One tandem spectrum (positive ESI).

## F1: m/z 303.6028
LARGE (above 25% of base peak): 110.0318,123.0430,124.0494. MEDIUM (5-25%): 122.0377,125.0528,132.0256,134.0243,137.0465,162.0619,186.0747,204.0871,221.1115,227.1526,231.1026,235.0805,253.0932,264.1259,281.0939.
Unknown. RT = 0.7 min

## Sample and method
Organism: Pseudo-nitzschia multistriata
Instrument: impact HD
Preparation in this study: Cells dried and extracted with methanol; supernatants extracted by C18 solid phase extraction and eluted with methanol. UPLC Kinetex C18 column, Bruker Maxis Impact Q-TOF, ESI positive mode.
Run details: material: culture supernatant (exometabolome); extract: methanol; C18 solid phase extraction
Project: Pseudo-nitzschia multistriata
